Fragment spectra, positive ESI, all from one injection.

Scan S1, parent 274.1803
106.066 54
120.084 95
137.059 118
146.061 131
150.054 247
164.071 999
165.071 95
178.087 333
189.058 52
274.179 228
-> Tentative formulas, best first: C17H24NO2+ (score 0.70, explains 42%). Top candidate: [M+H]+ of C17H23NO2. Assuming C17H24NO2+: fragment formulas: 178.087 C10H12NO2+, 164.071 C9H10NO2+, 146.061 C9H8NO+, 137.059 C8H9O2+, 106.066 C7H8N+. tR 6.7 min.

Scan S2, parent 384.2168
95.085 110 C7H11+
137.133 102 C10H17+
147.045 45 C9H7O2+
202.025 32
203.034 999 C11H7O4+
204.038 105
205.041 32
207.068 45
243.065 52 C14H11O4+
295.010 38
-> Likely formula C23H26O4 ([M+NH4]+, ion C23H30NO4+). Estimated probability 0.74. tR 7.7 min.

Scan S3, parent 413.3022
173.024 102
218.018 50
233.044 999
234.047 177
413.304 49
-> Tentative composition C25H42NaO3+. Another ion of the same compound would help confirm this. Much of the strong signal is not assigned to this ion. tR 7.9 min.

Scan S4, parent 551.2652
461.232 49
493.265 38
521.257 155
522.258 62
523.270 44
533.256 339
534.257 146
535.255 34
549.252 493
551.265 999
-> Tentative formulas, best first: C33H35N4O4+ (score 0.34, explains 63%). Precursor loses H2O to 533.256. tR 8.5 min.

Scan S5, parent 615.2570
511.196 44
539.242 999 C32H36NaO6+
540.244 470
541.248 87
612.413 129
612.906 76
613.416 37
-> Tentative composition C34H40NaO9+. Estimated probability 0.66. tR 8.8 min.
Structure candidates for C34H40O9 [M+Na]+, most likely first: 17% COc1cc(CC2CC#CC3CCCC34CCC(C4)Oc3cc(cc(O)c3O)C3CC(OC(=O)CO)CC2O3)ccc1O (in silico); 83% none of these

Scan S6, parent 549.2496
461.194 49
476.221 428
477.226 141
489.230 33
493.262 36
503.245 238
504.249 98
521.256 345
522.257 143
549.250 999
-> Precursor loses CO to 521.256, CH2O2 to 503.245. tR 9.0 min.

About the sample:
Source given for the study: food metagenome
Instrument: maXis
Method: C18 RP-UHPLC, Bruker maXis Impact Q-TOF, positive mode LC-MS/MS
Extract: ethanol
Material: food and beverage
Data set: Global Foodomics dataset 3500
